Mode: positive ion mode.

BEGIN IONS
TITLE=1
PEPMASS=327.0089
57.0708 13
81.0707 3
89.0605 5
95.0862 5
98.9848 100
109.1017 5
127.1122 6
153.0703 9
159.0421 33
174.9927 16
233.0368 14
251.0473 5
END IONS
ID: Ion formula probably C9H19Cl3O4P+. The spectrum may be mixed. Observed at 894 s. Energy setting: 27.5.

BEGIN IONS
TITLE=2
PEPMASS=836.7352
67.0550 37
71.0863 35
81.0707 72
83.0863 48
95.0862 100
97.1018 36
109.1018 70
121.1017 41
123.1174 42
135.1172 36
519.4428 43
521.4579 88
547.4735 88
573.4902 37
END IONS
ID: C51H98NO7+; most likely C51H94O7 as [M+NH4]+. No structure assigned. Likely class: Glycerolipids. Confidence 0.78. Observed at 895 s. Energy setting: 27.5.
Peaks:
  m/z 67.0550 C5H7+
  m/z 71.0863 C5H11+
  m/z 81.0707 C6H9+
  m/z 83.0863 C6H11+
  m/z 95.0862 C7H11+
  m/z 97.1018 C7H13+
  m/z 109.1018 C8H13+
  m/z 519.4428 C33H59O4+
  m/z 521.4579 C33H61O4+
  m/z 547.4735 C35H63O4+

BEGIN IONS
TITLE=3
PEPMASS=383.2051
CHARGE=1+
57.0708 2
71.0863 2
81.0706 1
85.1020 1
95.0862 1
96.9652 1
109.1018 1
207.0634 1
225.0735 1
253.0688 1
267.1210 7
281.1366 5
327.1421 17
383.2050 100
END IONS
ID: Likely Tributyl citrate, CCCCOC(=O)CC(O)(CC(=O)OCCCC)C(=O)OCCCC (C18H32O7, [M+Na]+). Likely class: Carboxylic acids and derivatives. Confidence 0.89. Observed at 893 s. Energy setting: 27.5.
Candidates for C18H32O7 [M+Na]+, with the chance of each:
  Tributyl citrate, CCCCOC(=O)CC(O)(CC(=O)OCCCC)C(=O)OCCCC 89%
  tris(2-methylpropyl) 2-hydroxypropane-1,2,3-tricarboxylate, CC(C)COC(=O)CC(O)(CC(=O)OCC(C)C)C(=O)OCC(C)C 6%
  not listed 5%
Peaks:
  m/z 57.0708 C4H9+
  m/z 71.0863 C5H11+
  m/z 81.0706 C6H9+
  m/z 85.1020 C6H13+
  m/z 95.0862 C7H11+
  m/z 109.1018 C8H13+
  m/z 207.0634 C9H12NaO4+ (loss of C9H20O3)
  m/z 253.0688 C10H14NaO6+ (loss of C8H18O)
  m/z 267.1210 C12H20NaO5+ (loss of C6H12O2)
  m/z 281.1366 C13H22NaO5+ (loss of C5H10O2)
  m/z 327.1421 C14H24NaO7+ (loss of C4H8)
  m/z 383.2050 C18H32NaO7+ precursor

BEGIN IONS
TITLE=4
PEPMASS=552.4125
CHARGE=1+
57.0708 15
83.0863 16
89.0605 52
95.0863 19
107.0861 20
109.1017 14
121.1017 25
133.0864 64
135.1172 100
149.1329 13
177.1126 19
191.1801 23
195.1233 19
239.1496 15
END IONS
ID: Ion formula probably C28H58NO9+. Confidence 0.64. Observed at 894 s. Energy setting: 27.5.
Peaks:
  m/z 57.0708 C4H9+
  m/z 83.0863 C6H11+
  m/z 89.0605 C4H9O2+
  m/z 95.0863 C7H11+
  m/z 107.0861 C8H11+
  m/z 109.1017 C8H13+
  m/z 133.0864 C6H13O3+
  m/z 177.1126 C8H17O4+
  m/z 191.1801 C14H23+
  m/z 195.1233 C8H19O5+
  m/z 239.1496 C10H23O6+

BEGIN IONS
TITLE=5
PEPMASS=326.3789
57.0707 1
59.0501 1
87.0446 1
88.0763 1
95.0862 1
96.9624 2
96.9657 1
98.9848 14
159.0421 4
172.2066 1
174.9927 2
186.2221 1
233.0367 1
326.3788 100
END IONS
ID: Ion formula probably C22H48N+. Observed at 893 s. Energy setting: 27.5.

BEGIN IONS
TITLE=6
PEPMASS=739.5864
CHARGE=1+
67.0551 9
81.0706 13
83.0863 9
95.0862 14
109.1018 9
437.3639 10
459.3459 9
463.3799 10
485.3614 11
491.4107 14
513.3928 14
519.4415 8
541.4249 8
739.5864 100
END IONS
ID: Ion formula probably C45H80NaO6+. Observed at 896 s. Energy setting: 27.5.
Peaks:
  m/z 67.0551 C5H7+
  m/z 81.0706 C6H9+
  m/z 83.0863 C6H11+
  m/z 95.0862 C7H11+
  m/z 109.1018 C8H13+
  m/z 459.3459 C27H48NaO4+
  m/z 485.3614 C29H50NaO4+
  m/z 513.3928 C31H54NaO4+
  m/z 519.4415 C31H60NaO4+
  m/z 541.4249 C33H58NaO4+ (loss of C12H22O2)
  m/z 739.5864 C45H80NaO6+ precursor

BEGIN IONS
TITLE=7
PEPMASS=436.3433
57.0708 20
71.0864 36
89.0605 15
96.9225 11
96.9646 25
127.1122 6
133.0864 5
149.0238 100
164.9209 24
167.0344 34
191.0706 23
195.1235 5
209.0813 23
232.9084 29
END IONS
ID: Tentatively Diisononyl phthalate, CC(C)CCCCCCOC(=O)c1ccccc1C(=O)OCCCCCCC(C)C or a related isomer (C26H42O4, [M+NH4]+). Likely class: Benzene and substituted derivatives. Confidence 0.67. Observed at 896 s. Energy setting: 27.5.
Candidates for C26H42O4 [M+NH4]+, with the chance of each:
  Diisononyl phthalate, CC(C)CCCCCCOC(=O)c1ccccc1C(=O)OCCCCCCC(C)C 27%
  3-O-pentadecyl 1-O-propyl benzene-1,3-dicarboxylate, CCCCCCCCCCCCCCCOC(=O)c1cccc(C(=O)OCCC)c1 3%
  Dinonyl phthalate, CCCCCCCCCOC(=O)c1ccccc1C(=O)OCCCCCCCCC 3%
  Octyl decyl phthalate, CCCCCCCCCCOC(=O)c1ccccc1C(=O)OCCCCCCCC 3%
  not listed 64%
Peaks:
  m/z 57.0708 C4H9+
  m/z 71.0864 C5H11+
  m/z 127.1122 C8H15O+
  m/z 149.0238 C8H5O3+
  m/z 167.0344 C8H7O4+
  m/z 191.0706 C11H11O3+
  m/z 209.0813 C11H13O4+

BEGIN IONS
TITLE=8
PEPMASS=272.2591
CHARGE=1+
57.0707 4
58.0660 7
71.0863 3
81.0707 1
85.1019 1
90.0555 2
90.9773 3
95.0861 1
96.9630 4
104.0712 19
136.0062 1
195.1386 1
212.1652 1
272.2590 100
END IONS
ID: Tentatively 2-(Dodecyldimethylammonio)acetate, CCCCCCCCCCCC[N+](C)(C)CC(=O)[O-] or a related isomer (C16H33NO2, [M+H]+). Likely class: Carboxylic acids and derivatives. Confidence 0.70. Observed at 895 s. Energy setting: 27.5.
Candidates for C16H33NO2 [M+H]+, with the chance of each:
  2-(Dodecyldimethylammonio)acetate, CCCCCCCCCCCC[N+](C)(C)CC(=O)[O-] 70%
  not listed 30%
Peaks:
  m/z 57.0707 C4H9+
  m/z 58.0660 C3H8N+
  m/z 71.0863 C5H11+
  m/z 81.0707 C6H9+ (loss of C10H25NO2)
  m/z 85.1019 C6H13+ (loss of C10H21NO2)
  m/z 90.0555 C3H8NO2+ (loss of C13H26)
  m/z 104.0712 C4H10NO2+ (loss of C12H24)
  m/z 272.2590 C16H34NO2+ precursor

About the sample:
Source: Homo sapiens
Mass spectrometer: Thermo Q Exactive Orbitrap
Sample: extract: hexane phase (neutral lipids); material: adipose tissue; clinical group: healthy; extraction phase: HEX; chromatography: Reversed phase; Thermo Accucore C18 (150 x 2.1mm,2.6um); sample source: Gluteal WAT
Study: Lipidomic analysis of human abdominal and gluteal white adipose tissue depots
